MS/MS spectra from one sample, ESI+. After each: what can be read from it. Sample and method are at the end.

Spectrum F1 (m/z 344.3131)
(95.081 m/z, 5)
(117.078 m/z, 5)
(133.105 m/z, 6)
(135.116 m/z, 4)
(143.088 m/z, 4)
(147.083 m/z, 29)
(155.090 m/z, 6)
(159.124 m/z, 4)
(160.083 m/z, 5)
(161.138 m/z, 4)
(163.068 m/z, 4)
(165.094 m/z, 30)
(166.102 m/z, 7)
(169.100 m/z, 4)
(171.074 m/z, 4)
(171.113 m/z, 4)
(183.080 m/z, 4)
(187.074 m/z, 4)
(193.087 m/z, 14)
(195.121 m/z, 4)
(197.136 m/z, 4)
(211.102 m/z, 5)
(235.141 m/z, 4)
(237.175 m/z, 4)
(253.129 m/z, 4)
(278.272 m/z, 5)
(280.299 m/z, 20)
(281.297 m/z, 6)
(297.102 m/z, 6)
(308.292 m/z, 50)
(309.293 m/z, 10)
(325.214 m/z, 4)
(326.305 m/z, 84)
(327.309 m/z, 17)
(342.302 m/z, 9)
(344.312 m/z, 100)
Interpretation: Best ion formula, uncertain: C20H42NO3+. (p = 0.84). RT = 5.2 min.
Assigned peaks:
- 344.312: C20H42NO3+ (precursor)
- 326.305: C20H40NO2+
- 308.292: C20H38NO+
- 280.299: C19H38N+
- 135.116: C10H15+

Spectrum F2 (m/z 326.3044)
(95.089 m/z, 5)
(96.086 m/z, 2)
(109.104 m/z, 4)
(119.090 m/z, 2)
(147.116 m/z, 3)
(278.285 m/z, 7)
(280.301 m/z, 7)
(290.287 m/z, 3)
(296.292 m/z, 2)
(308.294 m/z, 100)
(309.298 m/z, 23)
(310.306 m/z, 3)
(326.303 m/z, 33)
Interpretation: C20H40NO2+; most likely C20H39NO2 as [M+H]+. No structure assigned. (p = 0.77). RT = 5.3 min.
Assigned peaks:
- 326.303: C20H40NO2+ (precursor)
- 308.294: C20H38NO+
- 280.301: C19H38N+
- 278.285: C19H36N+

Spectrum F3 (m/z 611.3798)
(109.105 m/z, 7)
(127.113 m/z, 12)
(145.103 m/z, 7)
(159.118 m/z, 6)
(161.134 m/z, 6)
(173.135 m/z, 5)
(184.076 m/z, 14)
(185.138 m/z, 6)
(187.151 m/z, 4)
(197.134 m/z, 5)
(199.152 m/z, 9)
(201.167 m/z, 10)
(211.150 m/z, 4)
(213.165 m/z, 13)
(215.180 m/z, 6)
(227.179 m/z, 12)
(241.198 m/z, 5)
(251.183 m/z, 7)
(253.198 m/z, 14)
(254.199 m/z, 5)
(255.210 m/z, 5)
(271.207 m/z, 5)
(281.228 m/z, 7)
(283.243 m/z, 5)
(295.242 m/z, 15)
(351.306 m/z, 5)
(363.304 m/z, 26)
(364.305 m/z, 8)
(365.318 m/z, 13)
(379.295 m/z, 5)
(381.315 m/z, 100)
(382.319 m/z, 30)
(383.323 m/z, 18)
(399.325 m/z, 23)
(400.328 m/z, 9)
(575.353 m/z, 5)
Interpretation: Best ion formula, uncertain: C33H55O10+. This scan alone may not settle the call. (p = 0.80). RT = 5.4 min.
Assigned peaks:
- 575.353: C33H51O8+
- 399.325: C27H43O2+
- 381.315: C27H41O+
- 365.318: C27H41+
- 351.306: C26H39+
- 295.242: C22H31+
- 283.243: C21H31+
- 281.228: C21H29+
- 271.207: C19H27O+
- 255.210: C19H27+
- 251.183: C12H27O5+
- 227.179: C17H23+
- 215.180: C16H23+
- 213.165: C16H21+
- 211.150: C16H19+
- 159.118: C12H15+
- 127.113: C8H15O+

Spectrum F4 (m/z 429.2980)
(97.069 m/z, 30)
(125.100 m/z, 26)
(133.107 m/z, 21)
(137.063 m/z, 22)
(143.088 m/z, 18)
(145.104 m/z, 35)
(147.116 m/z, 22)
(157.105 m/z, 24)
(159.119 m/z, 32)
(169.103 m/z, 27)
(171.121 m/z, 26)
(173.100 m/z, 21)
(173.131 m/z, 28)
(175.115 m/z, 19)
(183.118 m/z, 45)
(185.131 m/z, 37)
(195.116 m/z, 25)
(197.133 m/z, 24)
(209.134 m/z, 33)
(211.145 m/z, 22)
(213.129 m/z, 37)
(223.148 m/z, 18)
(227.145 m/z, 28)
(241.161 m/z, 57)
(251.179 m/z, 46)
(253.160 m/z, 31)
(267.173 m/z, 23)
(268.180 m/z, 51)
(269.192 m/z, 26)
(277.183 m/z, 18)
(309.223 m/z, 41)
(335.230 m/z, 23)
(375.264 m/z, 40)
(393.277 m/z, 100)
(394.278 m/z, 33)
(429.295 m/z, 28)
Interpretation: Best ion formula, uncertain: C27H41O4+. RT = 5.5 min

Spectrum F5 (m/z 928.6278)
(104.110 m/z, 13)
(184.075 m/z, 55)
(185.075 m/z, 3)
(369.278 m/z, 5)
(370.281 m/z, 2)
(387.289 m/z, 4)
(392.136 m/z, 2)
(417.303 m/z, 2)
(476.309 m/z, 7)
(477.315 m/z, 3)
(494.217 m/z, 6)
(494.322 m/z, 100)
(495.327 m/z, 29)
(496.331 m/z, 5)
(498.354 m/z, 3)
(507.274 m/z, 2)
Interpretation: Best ion formula, uncertain: C42H96N3O14P2+. Another ion of the same compound would help confirm this. (p = 0.71). RT = 5.6 min

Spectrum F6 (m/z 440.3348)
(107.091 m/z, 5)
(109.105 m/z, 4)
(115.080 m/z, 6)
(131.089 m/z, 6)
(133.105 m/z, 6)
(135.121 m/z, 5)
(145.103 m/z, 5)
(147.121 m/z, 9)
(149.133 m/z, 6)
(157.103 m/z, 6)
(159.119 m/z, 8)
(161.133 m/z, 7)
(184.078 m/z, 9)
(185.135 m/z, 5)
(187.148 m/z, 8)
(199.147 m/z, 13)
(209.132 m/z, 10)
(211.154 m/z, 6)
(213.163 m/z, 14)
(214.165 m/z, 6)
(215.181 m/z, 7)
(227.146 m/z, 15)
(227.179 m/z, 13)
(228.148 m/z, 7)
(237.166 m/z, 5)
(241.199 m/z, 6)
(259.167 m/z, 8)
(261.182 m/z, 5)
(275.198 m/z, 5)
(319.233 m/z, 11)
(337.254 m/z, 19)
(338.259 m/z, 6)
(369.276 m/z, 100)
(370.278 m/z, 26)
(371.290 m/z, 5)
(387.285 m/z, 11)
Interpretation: [M+NH4]+ of C25H42O5; probably Cholic Acid, Methyl Ester, COC(=O)CCC(C)C1CCC2C3C(O)CC4CC(O)CCC4(C)C3CC(O)C12C or a near isomer. (p = 0.88). RT = 5.6 min.
Ranked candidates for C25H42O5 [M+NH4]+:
- Cholic Acid, Methyl Ester, COC(=O)CCC(C)C1CCC2C3C(O)CC4CC(O)CCC4(C)C3CC(O)C12C: 0.26
- CC(CC(C)C1CCC2C3C(O)CC4CC(O)CCC4(C)C3CC(O)C12C)C(=O)O: 0.06
- COC(=O)CCC(C)C1CC(O)C2C3C(O)CC4CC(O)CCC4(C)C3CCC12C: 0.03
- not listed: 0.65
Assigned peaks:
- 369.276: C25H37O2+
- 337.254: C24H33O+
- 237.166: C18H21+
- 227.179: C17H23+
- 213.163: C16H21+
- 209.132: C16H17+
- 199.147: C15H19+
- 187.148: C14H19+
- 161.133: C12H17+
- 149.133: C11H17+

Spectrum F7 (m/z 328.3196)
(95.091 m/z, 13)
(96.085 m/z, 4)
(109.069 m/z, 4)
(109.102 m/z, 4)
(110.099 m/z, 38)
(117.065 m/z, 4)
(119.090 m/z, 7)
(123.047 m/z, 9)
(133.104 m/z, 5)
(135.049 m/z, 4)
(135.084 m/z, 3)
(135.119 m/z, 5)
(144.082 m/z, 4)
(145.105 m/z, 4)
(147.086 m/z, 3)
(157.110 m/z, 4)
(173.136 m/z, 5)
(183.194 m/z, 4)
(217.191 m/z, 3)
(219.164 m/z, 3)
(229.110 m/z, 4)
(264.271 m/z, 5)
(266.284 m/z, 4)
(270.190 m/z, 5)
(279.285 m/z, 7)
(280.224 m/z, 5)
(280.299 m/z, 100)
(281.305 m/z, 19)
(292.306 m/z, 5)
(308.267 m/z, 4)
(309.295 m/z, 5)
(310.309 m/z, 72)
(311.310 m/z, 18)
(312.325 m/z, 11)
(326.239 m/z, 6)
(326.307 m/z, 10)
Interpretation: C20H42NO2+; most likely C20H41NO2 as [M+H]+. No structure assigned. (p = 0.82). RT = 5.7 min.
Ranked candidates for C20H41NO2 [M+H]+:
- N,N-Dimethylsphingosine, CCCCCCCCCCCCCC=CC(O)C(CO)N(C)C: 0.15
- not listed: 0.85
Assigned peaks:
- 310.309: C20H40NO+
- 280.299: C19H38N+
- 109.102: C8H13+

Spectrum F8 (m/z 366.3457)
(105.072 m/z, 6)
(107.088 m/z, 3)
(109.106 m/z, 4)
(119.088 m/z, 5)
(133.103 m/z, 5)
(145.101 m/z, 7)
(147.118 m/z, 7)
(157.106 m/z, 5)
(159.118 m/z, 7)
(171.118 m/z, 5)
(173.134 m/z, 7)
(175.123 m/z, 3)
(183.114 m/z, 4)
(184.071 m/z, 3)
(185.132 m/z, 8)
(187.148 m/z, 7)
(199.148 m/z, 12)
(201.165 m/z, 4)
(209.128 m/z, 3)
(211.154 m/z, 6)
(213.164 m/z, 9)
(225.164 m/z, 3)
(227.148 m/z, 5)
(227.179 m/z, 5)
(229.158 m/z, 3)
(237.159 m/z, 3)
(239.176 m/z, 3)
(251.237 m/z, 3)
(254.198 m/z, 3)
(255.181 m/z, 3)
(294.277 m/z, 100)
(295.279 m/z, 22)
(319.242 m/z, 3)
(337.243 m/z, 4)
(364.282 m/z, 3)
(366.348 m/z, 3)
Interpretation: By mass alone: 145.101 C11H13+. Formula candidates: C22H44N3O+, score 0.20. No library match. RT = 5.7 min

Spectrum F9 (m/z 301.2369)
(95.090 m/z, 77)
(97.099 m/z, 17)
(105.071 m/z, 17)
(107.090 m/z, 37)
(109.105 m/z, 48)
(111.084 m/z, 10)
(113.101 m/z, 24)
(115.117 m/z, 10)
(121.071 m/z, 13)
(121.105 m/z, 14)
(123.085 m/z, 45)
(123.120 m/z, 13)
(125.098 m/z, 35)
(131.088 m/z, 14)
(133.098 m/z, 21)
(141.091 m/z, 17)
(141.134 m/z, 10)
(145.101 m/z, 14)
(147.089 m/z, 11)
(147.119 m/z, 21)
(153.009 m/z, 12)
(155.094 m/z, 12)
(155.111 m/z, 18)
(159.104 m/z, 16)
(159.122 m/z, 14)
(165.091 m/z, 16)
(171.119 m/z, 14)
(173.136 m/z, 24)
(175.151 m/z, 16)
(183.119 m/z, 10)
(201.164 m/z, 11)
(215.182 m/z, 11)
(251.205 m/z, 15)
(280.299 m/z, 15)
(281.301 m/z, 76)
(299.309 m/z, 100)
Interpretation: Formula: undetermined. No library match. RT = 5.7 min

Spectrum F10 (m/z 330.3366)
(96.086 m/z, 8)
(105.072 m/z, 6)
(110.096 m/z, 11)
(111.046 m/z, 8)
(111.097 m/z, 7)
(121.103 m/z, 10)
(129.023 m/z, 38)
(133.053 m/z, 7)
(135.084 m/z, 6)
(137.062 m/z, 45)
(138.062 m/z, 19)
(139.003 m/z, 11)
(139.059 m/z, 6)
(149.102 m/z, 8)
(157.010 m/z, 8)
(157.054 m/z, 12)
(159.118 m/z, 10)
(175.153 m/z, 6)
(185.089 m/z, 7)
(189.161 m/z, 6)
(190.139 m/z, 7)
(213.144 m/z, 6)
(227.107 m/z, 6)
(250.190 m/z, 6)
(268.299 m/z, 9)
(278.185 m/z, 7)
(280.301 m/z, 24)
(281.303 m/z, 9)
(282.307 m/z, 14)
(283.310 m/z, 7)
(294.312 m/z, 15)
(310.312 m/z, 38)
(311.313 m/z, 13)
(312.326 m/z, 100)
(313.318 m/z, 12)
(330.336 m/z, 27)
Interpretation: Best ion formula, uncertain: C20H44NO2+. RT = 5.7 min

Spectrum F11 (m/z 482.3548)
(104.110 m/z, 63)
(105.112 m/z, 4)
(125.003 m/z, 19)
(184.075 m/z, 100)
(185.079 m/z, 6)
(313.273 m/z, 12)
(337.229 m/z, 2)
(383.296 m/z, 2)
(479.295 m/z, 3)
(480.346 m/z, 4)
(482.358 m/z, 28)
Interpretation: Probably LPC O-16:0, C24H52NO6P, as [M+H]+. RT = 6.0 min

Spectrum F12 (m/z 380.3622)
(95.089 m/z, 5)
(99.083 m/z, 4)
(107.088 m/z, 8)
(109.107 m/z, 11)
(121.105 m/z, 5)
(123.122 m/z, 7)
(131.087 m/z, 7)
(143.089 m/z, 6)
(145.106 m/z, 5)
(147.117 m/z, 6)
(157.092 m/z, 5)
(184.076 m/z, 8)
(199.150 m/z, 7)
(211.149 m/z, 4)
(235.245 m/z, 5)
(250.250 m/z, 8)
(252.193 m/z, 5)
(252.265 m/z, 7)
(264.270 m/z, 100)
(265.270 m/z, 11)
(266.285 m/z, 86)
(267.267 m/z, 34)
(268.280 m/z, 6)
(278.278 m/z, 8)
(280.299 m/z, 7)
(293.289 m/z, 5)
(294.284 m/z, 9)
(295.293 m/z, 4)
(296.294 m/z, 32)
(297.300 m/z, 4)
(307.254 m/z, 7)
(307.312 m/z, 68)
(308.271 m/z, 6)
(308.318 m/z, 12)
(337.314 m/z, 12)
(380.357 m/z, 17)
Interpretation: Best ion formula, uncertain: C23H46N3O+. Another ion of the same compound would help confirm this. (p = 0.72). RT = 6.1 min.
Assigned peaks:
- 308.271: C18H34N3O+
- 307.312: C20H39N2+
- 296.294: C19H38NO+
- 280.299: C19H38N+
- 267.267: C18H35O+
- 266.285: C18H36N+
- 264.270: C18H34N+
- 250.250: C17H32N+
- 147.117: C11H15+

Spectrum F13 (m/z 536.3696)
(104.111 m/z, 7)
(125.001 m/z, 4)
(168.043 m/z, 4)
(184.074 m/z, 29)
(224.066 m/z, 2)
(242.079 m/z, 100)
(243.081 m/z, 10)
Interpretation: Tentatively the lipid LPC 19:1 (C27H54NO7P, [M+H]+). This scan alone may not settle the call. (p = 0.50). RT = 6.1 min

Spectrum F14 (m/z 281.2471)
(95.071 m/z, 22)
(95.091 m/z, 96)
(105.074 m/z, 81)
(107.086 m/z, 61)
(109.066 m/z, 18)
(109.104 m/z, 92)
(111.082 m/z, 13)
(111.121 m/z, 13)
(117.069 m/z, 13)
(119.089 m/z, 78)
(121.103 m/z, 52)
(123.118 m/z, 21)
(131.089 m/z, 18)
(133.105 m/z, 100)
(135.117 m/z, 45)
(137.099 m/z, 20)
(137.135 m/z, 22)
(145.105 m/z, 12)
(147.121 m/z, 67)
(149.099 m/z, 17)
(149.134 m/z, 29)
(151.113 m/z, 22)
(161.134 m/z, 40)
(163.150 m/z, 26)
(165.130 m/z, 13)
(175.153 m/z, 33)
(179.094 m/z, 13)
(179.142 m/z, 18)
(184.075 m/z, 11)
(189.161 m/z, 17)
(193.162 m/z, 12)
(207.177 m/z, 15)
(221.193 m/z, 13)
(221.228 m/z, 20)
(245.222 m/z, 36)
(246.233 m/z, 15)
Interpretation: Ion formula C18H33O2+; adduct and structure open. This scan alone may not settle the call. Some main peaks are unassigned, so the spectrum may be mixed. RT = 6.2 min

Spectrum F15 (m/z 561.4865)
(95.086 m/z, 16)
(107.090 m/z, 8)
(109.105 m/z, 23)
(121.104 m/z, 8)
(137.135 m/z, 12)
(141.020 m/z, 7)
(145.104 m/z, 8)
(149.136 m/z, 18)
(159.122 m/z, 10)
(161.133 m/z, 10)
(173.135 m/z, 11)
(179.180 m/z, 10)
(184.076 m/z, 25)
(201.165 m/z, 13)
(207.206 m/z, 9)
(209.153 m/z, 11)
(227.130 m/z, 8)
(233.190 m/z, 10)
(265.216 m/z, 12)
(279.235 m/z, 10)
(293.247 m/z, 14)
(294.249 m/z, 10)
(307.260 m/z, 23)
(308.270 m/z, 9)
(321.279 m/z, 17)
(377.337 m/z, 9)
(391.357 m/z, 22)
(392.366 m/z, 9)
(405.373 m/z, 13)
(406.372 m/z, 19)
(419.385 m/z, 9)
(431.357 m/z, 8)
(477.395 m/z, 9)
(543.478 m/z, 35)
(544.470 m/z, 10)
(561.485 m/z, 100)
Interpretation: Losses from the precursor: H2O to 543.478. By mass alone: 161.133 C12H17+, 95.086 C7H11+. Formula: undetermined. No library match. RT = 6.2 min

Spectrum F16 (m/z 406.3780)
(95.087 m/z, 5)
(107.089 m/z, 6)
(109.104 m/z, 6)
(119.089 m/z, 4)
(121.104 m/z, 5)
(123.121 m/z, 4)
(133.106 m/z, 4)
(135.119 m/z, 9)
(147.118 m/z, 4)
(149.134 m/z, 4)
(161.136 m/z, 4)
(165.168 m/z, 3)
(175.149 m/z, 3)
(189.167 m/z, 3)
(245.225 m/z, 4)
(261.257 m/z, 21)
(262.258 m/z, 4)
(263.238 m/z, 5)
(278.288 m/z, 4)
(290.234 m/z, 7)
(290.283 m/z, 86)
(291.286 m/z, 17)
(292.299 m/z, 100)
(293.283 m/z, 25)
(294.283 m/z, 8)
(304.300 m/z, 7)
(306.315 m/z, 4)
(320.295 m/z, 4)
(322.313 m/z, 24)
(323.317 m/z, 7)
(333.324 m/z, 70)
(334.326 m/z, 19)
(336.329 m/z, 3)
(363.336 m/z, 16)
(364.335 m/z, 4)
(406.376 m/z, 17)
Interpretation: Formula candidates: C25H48N3O+, score 0.35. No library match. RT = 6.2 min

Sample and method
Source given for the study: animalia
Mass spectrometer: maXis
Preparation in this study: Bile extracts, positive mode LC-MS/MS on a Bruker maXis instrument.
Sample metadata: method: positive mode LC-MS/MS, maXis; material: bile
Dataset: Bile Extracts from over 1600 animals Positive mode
Tags: Bile Acids, Animals, Bile Salts
